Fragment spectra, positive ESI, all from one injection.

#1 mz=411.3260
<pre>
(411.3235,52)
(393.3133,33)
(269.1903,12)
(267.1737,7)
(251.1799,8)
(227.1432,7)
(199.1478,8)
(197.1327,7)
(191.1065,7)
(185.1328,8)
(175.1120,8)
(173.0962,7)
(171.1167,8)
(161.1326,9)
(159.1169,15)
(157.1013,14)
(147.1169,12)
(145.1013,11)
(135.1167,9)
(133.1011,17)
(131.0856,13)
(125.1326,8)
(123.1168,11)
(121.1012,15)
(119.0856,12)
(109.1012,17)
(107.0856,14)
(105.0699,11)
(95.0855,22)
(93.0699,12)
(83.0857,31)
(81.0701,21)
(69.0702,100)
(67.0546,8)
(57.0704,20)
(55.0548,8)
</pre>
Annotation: Small ions: 171.1167 C13H15+, 161.1326 C12H17+, 159.1169 C12H15+, 157.1013 C12H13+, 145.1013 C11H13+, 131.0856 C10H11+, 125.1326 C9H17+, 123.1168 C9H15+, 119.0856 C9H11+, 109.1012 C8H13+, 107.0856 C8H11+, 105.0699 C8H9+, 95.0855 C7H11+, 93.0699 C7H9+, 83.0857 C6H11+, 81.0701 C6H9+, 69.0702 C5H9+, 67.0546 C5H7+, 57.0704 C4H9+, 55.0548 C4H7+. Retention time: 6.9 min.

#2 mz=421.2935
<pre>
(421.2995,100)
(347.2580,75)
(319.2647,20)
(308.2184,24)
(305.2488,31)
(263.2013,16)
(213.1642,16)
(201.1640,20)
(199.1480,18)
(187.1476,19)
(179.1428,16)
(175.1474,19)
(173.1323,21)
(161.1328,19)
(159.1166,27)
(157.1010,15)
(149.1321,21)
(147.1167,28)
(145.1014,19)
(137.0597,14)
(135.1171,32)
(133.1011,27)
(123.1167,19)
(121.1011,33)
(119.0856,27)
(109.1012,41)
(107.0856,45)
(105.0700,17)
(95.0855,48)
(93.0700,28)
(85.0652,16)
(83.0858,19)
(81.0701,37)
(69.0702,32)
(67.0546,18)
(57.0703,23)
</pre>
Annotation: Small ions: 173.1323 C13H17+, 161.1328 C12H17+, 159.1166 C12H15+, 157.1010 C12H13+, 149.1321 C11H17+, 145.1014 C11H13+, 137.0597 C8H9O2+, 123.1167 C9H15+, 119.0856 C9H11+, 109.1012 C8H13+, 107.0856 C8H11+, 105.0700 C8H9+, 95.0855 C7H11+, 93.0700 C7H9+, 85.0652 C5H9O+, 83.0858 C6H11+, 81.0701 C6H9+, 69.0702 C5H9+, 67.0546 C5H7+, 57.0703 C4H9+. Retention time: 7.0 min.

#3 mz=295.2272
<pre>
(277.2164,100) C18H29O2+ (H2O lost)
(263.2007,19) C17H27O2+ (CH4O lost)
(179.1432,18) C12H19O+
(165.1275,27) C11H17O+
(161.1326,32) C12H17+
(151.1119,68) C10H15O+
(149.1326,26) C11H17+
(147.1169,43)
(135.1168,26)
(133.1012,46)
(125.0962,24) C8H13O+
(123.1169,18) C9H15+
(121.1012,36)
(119.0857,26) C9H11+
(111.0804,51) C7H11O+
(109.1012,49) C8H13+
(107.0856,60) C8H11+
(105.0699,38) C8H9+
(99.0806,26) C6H11O+
(97.1012,27) C7H13+
(97.0649,17) C6H9O+
(95.0856,65) C7H11+
(95.0493,38) C6H7O+
(93.0700,62) C7H9+
(91.0543,30) C7H7+
(83.0857,44) C6H11+
(83.0493,18) C5H7O+
(81.0701,78) C6H9+
(81.0337,29) C5H5O+
(79.0544,36) C6H7+
(71.0858,39) C5H11+
(69.0702,50) C5H9+
(67.0546,60) C5H7+
(57.0704,17) C4H9+
(55.0547,30) C4H7+
(55.0184,22) C3H3O+
</pre>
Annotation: C18H31O3+; most likely C18H30O3 as [M+H]+. No structure assigned. Class: Fatty Acyls. Retention time: 6.8 min.

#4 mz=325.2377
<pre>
(325.2381,19) C19H33O4+ (precursor)
(307.2271,59) C19H31O3+ (H2O lost)
(293.2114,49) C18H29O3+ (CH4O lost)
(275.2007,46) C18H27O2+ (CH6O2 lost)
(195.1380,43) C12H19O2+
(177.1278,24) C12H17O+
(163.1119,16) C11H15O+
(159.1168,15) C12H15+
(151.1119,96) C10H15O+
(149.0963,17) C10H13O+
(141.0910,25) C8H13O2+
(137.0962,78) C9H13O+
(133.1014,23)
(131.0854,14) C10H11+
(125.0962,34) C8H13O+
(121.1014,22)
(119.0857,32) C9H11+
(111.0806,100) C7H11O+
(109.1013,42) C8H13+
(107.0856,26) C8H11+
(99.0806,60) C6H11O+
(97.1013,22) C7H13+
(95.0856,79) C7H11+
(95.0493,27) C6H7O+
(93.0700,46) C7H9+
(91.0545,20) C7H7+
(83.0858,48) C6H11+
(81.0701,45) C6H9+
(81.0336,16) C5H5O+
(79.0544,21) C6H7+
(71.0859,63) C5H11+
(69.0703,27) C5H9+
(69.0339,14) C4H5O+
(67.0547,37) C5H7+
(55.0548,32) C4H7+
(55.0184,39) C3H3O+
</pre>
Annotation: Tentatively the lipid FA 18:3;O2 methyl ester (C19H32O4, [M+H]+). Retention time: 6.8 min.

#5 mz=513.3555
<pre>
(513.3563,100) C30H50NaO5+ (precursor)
(495.3439,10) C30H48NaO4+ (H2O lost)
(481.3296,14) C29H46NaO4+ (CH4O lost)
(455.3118,8)
(439.2836,5) C26H40NaO4+ (C4H10O lost)
(429.2986,3) C25H42NaO4+ (C5H8O lost)
(413.2666,8) C24H38NaO4+
(411.2859,5)
(397.2718,39) C24H38NaO3+
(371.2570,5) C22H36NaO3+
(357.2419,3) C23H33O3+
(345.2426,3) C22H33O3+
(343.2256,6) C20H32NaO3+
(329.2093,10) C19H30NaO3+
(327.2305,3) C20H32NaO2+
(325.2139,3) C20H30NaO2+
(313.2140,8) C19H30NaO2+
(289.1802,3) C18H25O3+
(263.1616,4) C14H24NaO3+
(261.1456,8) C14H22NaO3+
(260.1757,3)
(259.1679,4) C15H24NaO2+
(245.1516,7) C14H22NaO2+
(191.1046,3) C10H16NaO2+
(189.1641,4) C14H21+
(177.0886,3) C9H14NaO2+
(175.1104,3) C10H16NaO+
(147.1171,3)
(145.1016,3) C11H13+
(121.1016,3)
(109.1015,3) C8H13+
(107.0855,4) C8H11+
(95.0855,5) C7H11+
(93.0698,2) C7H9+
(89.0598,3)
(81.0702,3) C6H9+
</pre>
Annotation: Best ion formula, uncertain: C30H50NaO5+. Retention time: 7.1 min.

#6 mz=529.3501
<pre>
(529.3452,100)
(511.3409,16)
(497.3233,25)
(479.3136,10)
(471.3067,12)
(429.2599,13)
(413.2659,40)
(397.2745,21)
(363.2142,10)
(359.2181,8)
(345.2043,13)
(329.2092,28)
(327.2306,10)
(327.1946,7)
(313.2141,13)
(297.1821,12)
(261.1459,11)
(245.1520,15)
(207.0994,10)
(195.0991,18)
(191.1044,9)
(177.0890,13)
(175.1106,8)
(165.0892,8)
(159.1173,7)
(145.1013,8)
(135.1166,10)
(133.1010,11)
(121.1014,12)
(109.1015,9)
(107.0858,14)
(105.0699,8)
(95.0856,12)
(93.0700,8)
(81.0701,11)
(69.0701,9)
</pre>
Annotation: Ranked ion formulas (unconfirmed): C30H50NaO6+ 0.40. Neutral losses: CH4O to 497.3233. Small ions: 159.1173 C12H15+, 145.1013 C11H13+, 109.1015 C8H13+, 107.0858 C8H11+, 105.0699 C8H9+, 95.0856 C7H11+, 93.0700 C7H9+, 81.0701 C6H9+, 69.0701 C5H9+. Retention time: 6.8 min.

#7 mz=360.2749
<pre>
(309.2421,7)
(291.2325,7)
(277.2164,33) C18H29O2+ (CH9NO3 lost)
(259.2060,6) C18H27O+
(203.1279,77) C10H19O4+
(173.1175,6) C9H17O3+
(157.1221,8) C9H17O2+
(153.0912,21) C9H13O2+
(151.1117,7) C10H15O+
(147.1171,8)
(135.1169,10)
(135.0806,25) C9H11O+
(133.1015,6)
(125.0962,100) C8H13O+
(121.1012,10)
(119.0856,7) C9H11+
(111.0804,6) C7H11O+
(109.1013,14) C8H13+
(107.0857,40) C8H11+
(99.0806,25) C6H11O+
(97.1013,73) C7H13+
(95.0856,13) C7H11+
(95.0493,9) C6H7O+
(93.0700,21) C7H9+
(91.0544,10) C7H7+
(83.0858,28) C6H11+
(83.0494,7) C5H7O+
(81.0702,21) C6H9+
(81.0338,11) C5H5O+
(79.0545,16) C6H7+
(71.0859,25) C5H11+
(71.0132,6) C3H3O2+
(69.0703,11) C5H9+
(69.0339,7) C4H5O+
(67.0547,24) C5H7+
(55.0548,21) C4H7+
</pre>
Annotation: C19H38NO5+; most likely C19H34O5 as [M+NH4]+. No structure assigned. Retention time: 6.8 min.
Candidates for C19H34O5 [M+NH4]+, with the chance of each: 10-nonanoyloxy-10-oxodecanoic acid, CCCCCCCCC(=O)OC(=O)CCCCCCCCC(=O)O, p=0.08; 9-decanoyloxy-9-oxononanoic acid, CCCCCCCCCC(=O)OC(=O)CCCCCCCC(=O)O, p=0.04; something else, p=0.88

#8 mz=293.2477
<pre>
(293.2469,22) C19H33O2+ (precursor)
(275.2011,6)
(261.2217,10) C18H29O+ (CH4O lost)
(243.2112,9) C18H27+ (CH6O2 lost)
(187.1485,6)
(177.1273,8) C12H17O+
(173.1327,11)
(163.1481,6) C12H19+
(163.1119,7) C11H15O+
(161.1328,6) C12H17+
(159.1169,9) C12H15+
(151.1482,6) C11H19+
(151.1120,5) C10H15O+
(149.1325,9) C11H17+
(149.0963,7) C10H13O+
(147.1168,7)
(145.1011,7) C11H13+
(137.1326,15) C10H17+
(135.1168,12)
(133.1012,7)
(131.0856,9) C10H11+
(123.1168,30) C9H15+
(121.1012,15)
(119.0857,7) C9H11+
(109.1012,50) C8H13+
(107.0855,13) C8H11+
(105.0698,6) C8H9+
(97.1012,5) C7H13+
(95.0856,100) C7H11+
(93.0700,12) C7H9+
(83.0857,9) C6H11+
(81.0701,96) C6H9+
(79.0544,9) C6H7+
(69.0703,12) C5H9+
(67.0546,67) C5H7+
(55.0547,7) C4H7+
</pre>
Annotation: Tentatively the lipid FA 18:3 methyl ester (C19H32O2, [M+H]+). Retention time: 7.1 min.

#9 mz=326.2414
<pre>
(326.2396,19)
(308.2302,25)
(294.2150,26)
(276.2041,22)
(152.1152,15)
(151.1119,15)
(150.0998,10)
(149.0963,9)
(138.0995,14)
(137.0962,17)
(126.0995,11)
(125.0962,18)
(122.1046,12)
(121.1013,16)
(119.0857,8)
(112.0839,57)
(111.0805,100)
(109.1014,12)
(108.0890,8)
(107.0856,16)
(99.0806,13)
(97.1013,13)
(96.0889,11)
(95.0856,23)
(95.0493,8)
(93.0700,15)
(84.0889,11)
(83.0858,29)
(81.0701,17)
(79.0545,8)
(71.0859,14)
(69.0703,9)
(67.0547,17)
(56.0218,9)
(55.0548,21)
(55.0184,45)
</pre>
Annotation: Best ion formula, uncertain: C19H33O4+. The selected precursor is its M+1 isotope peak. Retention time: 6.8 min.

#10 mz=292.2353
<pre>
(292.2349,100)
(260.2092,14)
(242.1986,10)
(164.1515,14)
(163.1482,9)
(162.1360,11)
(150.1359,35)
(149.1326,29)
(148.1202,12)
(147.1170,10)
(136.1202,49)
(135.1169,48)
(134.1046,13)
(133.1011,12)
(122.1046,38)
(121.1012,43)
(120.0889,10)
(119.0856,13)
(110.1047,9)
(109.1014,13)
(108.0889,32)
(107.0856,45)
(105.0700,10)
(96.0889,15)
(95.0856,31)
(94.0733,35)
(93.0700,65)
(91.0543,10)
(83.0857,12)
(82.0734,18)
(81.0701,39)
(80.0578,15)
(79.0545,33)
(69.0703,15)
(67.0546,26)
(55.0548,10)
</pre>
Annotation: Ion formula C19H31O2+; adduct and structure open. The selected precursor is its M+1 isotope peak. Retention time: 7.0 min.

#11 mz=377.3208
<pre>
(377.3198,100) C28H41+ (precursor)
(359.2199,8)
(345.2041,9)
(251.1794,5) C19H23+
(250.1718,5) C19H22+•
(237.1651,2)
(223.1485,11) C17H19+
(211.1483,6) C16H19+
(209.1328,9) C16H17+
(197.1324,5) C15H17+
(195.1169,10) C15H15+
(185.1325,2) C14H17+
(183.1171,4) C14H15+
(171.1169,3) C13H15+
(159.1176,3) C12H15+
(157.1013,20) C12H13+
(135.1170,2)
(133.1011,2)
(133.0862,2)
(123.1167,2) C9H15+
(119.0162,10)
(109.1014,4) C8H13+
(107.0855,2) C8H11+
(105.0006,6)
(97.1013,4) C7H13+
(95.0855,3) C7H11+
(93.0701,2) C7H9+
(89.0599,4)
(85.1014,5) C6H13+
(83.0856,3) C6H11+
(81.0702,4) C6H9+
(73.0287,4)
(71.0859,8) C5H11+
(69.0702,5) C5H9+
(57.0704,9) C4H9+
(55.0547,2) C4H7+
</pre>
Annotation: C28H41+; most likely C28H44O2 as [M+H-2H2O]+. No structure assigned. Retention time: 7.1 min.
Candidates, with the chance of each: Cc1c2c(cc3c1CCC1(C)C3CCC1C(C)C=CC(C)C(C)C)CCC=C2 as [M+H]+, p=0.09; Cc1c2c(cc3c1C(O)CC1(C)C3CCC1C(C)CCC(C)C(C)C)CCC(O)C2 as [M+H-2H2O]+ (in silico), p=0.03; something else, p=0.88

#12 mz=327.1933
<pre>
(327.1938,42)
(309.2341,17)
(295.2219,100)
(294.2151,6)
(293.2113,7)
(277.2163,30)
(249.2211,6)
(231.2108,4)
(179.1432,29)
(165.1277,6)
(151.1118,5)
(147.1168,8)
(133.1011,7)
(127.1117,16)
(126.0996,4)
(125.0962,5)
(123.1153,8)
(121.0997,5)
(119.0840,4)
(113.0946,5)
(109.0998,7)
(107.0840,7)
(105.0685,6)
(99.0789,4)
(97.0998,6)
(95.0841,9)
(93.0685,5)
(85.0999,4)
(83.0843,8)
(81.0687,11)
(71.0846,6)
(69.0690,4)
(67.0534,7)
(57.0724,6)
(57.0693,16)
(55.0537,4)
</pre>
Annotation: Best ion formula, uncertain: C19H28NaO3+. A better scan would help confirm this. Much of the strong signal is not assigned to this ion. Retention time: 7.0 min.

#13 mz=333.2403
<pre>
(333.2402,100) C19H34NaO3+ (precursor)
(326.9120,1)
(315.2306,2) C19H32NaO2+ (H2O lost)
(241.2721,5)
(240.2670,2)
(173.1315,1)
(159.1168,1) C12H15+
(123.0806,1) C8H11O+
(121.0651,1) C8H9O+
(119.0856,1) C9H11+
(115.8438,1)
(109.1011,2) C8H13+
(95.0856,2) C7H11+
(92.0575,4)
(91.0543,10) C7H7+
(89.0597,1)
(83.0856,1) C6H11+
(81.0701,2) C6H9+
(71.0857,2) C5H11+
(69.0700,1) C5H9+
(69.0497,1)
(59.0690,1)
(58.0656,5)
(57.0703,2) C4H9+
</pre>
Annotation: Best ion formula, uncertain: C19H34NaO3+. Retention time: 7.1 min.

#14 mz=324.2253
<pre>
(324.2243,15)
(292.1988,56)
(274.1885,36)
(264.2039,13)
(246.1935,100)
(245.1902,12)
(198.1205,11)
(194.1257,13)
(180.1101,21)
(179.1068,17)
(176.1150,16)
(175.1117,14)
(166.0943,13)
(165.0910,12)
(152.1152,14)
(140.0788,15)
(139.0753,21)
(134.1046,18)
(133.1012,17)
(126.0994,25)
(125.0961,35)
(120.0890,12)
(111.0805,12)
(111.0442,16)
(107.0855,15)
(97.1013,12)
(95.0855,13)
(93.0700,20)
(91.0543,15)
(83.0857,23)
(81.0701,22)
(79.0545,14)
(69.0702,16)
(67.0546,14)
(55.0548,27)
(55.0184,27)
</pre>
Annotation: Ion formula C19H31O4+; adduct and structure open. The selected precursor is its M+1 isotope peak. Retention time: 6.9 min.

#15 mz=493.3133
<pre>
(493.3148,100) C26H46NaO7+ (precursor)
(463.3026,14) C25H44NaO6+ (CH2O lost)
(461.2868,33) C25H42NaO6+ (CH4O lost)
(387.2490,2)
(349.2329,2)
(335.2119,2)
(297.1661,4)
(185.1324,2) C14H17+
(175.1487,2) C13H19+
(175.1127,2) C12H15O+
(173.1326,2) C13H17+
(165.1269,2) C11H17O+
(149.1318,3) C11H17+
(149.0971,2) C10H13O+
(147.1170,3)
(145.1012,2) C11H13+
(135.1163,2)
(135.0800,2) C9H11O+
(133.1010,2)
(131.0847,3) C10H11+
(125.0962,2) C8H13O+
(121.1009,2)
(119.0854,2) C9H11+
(111.0800,2) C7H11O+
(109.1013,7) C8H13+
(107.0855,5) C8H11+
(105.0695,2) C8H9+
(99.0802,2) C6H11O+
(97.1016,2) C7H13+
(95.0856,7) C7H11+
(93.0699,4) C7H9+
(83.0856,3) C6H11+
(81.0699,6) C6H9+
(71.0496,2) C4H7O+
(69.0703,3) C5H9+
(67.0546,3) C5H7+
</pre>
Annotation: Best ion formula, uncertain: C26H46NaO7+. Another ion of the same compound would help confirm this. Retention time: 7.1 min.

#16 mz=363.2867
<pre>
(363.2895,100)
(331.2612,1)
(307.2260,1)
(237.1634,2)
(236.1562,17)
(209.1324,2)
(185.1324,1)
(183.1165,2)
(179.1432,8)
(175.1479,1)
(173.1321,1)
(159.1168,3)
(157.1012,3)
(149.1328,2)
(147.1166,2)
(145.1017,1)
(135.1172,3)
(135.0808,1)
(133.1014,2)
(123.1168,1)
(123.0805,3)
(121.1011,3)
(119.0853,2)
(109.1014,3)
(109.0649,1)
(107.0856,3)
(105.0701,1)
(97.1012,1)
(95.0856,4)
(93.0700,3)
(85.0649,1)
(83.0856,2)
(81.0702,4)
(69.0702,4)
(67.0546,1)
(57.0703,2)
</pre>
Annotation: Small ions: 159.1168 C12H15+, 157.1012 C12H13+, 149.1328 C11H17+, 145.1017 C11H13+, 135.0808 C9H11O+, 123.1168 C9H15+, 123.0805 C8H11O+, 119.0853 C9H11+, 109.1014 C8H13+, 109.0649 C7H9O+, 107.0856 C8H11+, 105.0701 C8H9+, 97.1012 C7H13+, 95.0856 C7H11+, 93.0700 C7H9+, 85.0649 C5H9O+, 83.0856 C6H11+, 81.0702 C6H9+, 69.0702 C5H9+, 67.0546 C5H7+, 57.0703 C4H9+. Retention time: 7.1 min.

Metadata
Source given for the study: environmental samples
Mass spectrometer: Q Exactive
Method: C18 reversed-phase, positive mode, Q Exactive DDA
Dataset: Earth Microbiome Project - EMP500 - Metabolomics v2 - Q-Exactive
